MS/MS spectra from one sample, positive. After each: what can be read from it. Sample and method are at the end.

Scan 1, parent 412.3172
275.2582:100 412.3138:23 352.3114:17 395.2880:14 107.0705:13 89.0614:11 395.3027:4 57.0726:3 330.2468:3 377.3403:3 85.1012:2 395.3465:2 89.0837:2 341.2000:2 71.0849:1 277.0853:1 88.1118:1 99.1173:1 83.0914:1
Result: Formula candidates: C22H42N3O4+ 0.83. The first would be C22H41N3O4 as [M+H]+. Under C22H42N3O4+: fragment formulas: 275.2582 C16H35O3+, 107.0705 C4H11O3+. Eluted at 188 s.

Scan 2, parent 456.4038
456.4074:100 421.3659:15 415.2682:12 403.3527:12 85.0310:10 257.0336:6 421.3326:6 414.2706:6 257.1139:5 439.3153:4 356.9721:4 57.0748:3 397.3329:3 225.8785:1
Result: Fragments: 421.3659 C27H49O3+, 397.3329 C24H45O4+. Best ion formula, uncertain: C27H54NO4+. Eluted at 186 s.

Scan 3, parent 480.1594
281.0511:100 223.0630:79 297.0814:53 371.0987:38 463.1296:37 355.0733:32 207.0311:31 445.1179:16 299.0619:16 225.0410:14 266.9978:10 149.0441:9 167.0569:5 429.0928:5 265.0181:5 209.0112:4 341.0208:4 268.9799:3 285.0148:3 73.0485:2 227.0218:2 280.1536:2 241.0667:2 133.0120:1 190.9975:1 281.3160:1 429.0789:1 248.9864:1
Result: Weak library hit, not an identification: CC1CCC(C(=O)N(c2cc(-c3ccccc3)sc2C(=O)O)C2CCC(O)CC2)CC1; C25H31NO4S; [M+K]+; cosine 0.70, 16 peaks. Eluted at 130 s.

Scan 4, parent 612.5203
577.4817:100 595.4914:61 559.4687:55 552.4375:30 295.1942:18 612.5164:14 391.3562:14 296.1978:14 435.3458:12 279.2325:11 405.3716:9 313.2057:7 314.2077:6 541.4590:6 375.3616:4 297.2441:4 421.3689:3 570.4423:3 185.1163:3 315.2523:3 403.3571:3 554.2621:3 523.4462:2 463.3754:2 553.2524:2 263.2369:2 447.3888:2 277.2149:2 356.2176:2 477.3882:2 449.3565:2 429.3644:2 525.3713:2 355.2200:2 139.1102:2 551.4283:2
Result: Peaks explained: 595.4914 C36H67O6+, 577.4817 C36H65O5+, 391.3562 C26H47O2+, 279.2325 C18H31O2+. Likely formula C36H66O6 ([M+NH4]+, ion C36H70NO6+). Eluted at 135 s.

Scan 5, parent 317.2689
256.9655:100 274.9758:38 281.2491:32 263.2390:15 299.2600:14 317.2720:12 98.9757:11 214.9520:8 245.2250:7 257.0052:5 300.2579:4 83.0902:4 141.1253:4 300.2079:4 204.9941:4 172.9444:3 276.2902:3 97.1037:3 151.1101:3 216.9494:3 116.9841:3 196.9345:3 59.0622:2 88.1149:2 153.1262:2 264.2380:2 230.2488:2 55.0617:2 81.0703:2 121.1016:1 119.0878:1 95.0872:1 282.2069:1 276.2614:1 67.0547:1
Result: Best ion formula, uncertain: C18H37O4+. A better scan would help confirm this. Some main peaks are unassigned, so the spectrum may be mixed. Eluted at 175 s.

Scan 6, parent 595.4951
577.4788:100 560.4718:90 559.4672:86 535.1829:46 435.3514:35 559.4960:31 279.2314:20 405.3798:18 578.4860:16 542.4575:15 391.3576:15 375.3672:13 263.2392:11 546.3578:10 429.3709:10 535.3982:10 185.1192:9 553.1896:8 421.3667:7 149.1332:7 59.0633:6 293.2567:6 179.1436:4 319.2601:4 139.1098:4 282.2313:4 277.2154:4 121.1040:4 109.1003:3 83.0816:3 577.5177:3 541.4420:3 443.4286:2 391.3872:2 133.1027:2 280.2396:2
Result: Best ion formula, uncertain: C36H67O6+. A better scan would help confirm this. Eluted at 140 s.

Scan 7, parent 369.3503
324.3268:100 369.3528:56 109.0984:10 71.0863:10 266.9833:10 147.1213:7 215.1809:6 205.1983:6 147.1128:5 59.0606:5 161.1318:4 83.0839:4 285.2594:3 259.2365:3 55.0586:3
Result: Best ion formula, uncertain: C27H45+. The call may need more than this one scan. Eluted at 185 s.

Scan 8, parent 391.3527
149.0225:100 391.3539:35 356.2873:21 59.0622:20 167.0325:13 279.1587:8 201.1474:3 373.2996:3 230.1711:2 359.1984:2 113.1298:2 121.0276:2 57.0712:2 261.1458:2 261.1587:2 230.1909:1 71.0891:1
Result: Ion formula C21H47N2O4+; adduct and structure open. This ion alone may not settle the call. Eluted at 138 s.

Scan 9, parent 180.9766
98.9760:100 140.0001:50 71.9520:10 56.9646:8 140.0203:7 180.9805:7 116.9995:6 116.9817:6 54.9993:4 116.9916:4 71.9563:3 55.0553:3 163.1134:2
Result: Likely inorganic or metal-containing ion. Eluted at 183 s.

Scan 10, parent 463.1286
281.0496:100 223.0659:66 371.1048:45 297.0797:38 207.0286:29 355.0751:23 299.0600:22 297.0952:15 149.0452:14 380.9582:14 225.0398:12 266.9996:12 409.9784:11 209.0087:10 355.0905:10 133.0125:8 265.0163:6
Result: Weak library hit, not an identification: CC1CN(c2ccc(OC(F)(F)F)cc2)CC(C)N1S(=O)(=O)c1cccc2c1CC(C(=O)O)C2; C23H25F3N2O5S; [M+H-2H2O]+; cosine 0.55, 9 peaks. Eluted at 127 s.

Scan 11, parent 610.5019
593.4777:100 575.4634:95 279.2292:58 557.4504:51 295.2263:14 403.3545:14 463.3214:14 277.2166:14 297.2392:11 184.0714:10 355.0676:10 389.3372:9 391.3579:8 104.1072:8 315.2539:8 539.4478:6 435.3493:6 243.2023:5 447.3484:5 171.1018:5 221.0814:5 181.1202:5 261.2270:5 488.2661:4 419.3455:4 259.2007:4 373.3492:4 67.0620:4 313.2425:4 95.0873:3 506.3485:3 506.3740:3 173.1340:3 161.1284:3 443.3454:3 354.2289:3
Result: Mass differences fit NH3 to 593.4777. Small ions: 104.1072 C5H14NO+. Eluted at 141 s.

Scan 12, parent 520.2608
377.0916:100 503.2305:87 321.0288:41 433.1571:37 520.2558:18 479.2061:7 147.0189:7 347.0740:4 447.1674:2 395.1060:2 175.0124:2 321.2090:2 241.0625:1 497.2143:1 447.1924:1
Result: Formula candidates: C33H34N3O3+ 0.10. Eluted at 155 s.

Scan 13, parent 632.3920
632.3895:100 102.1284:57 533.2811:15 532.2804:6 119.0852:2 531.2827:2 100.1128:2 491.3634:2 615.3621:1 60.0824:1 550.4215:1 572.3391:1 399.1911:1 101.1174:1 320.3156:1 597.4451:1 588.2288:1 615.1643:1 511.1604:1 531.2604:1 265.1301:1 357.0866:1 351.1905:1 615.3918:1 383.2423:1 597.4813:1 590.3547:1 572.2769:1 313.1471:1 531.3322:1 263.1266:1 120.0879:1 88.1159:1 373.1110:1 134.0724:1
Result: Formula candidates: C39H54NO6+ 0.23. Small ions: 102.1284 C6H16N+. Eluted at 169 s.

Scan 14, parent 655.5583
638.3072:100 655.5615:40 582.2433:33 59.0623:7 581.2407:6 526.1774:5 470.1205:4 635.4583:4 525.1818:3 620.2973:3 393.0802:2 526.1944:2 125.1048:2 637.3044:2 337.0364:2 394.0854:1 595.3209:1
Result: Best ion formula, uncertain: C38H75N2O6+. This ion alone may not settle the call. Some main peaks are unassigned, so the spectrum may be mixed. Eluted at 177 s.

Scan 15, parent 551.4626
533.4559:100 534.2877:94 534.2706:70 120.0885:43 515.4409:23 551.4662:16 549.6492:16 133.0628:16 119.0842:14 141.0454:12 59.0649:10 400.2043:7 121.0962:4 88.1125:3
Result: Mass differences fit H2O to 533.4559, 2 H2O to 515.4409. Eluted at 187 s.

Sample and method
Sample: run type: pooled QC; method: positive mode
Title: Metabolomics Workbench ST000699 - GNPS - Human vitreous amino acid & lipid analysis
Keywords: Metabolomics Workbench, ST000699, MS analysis
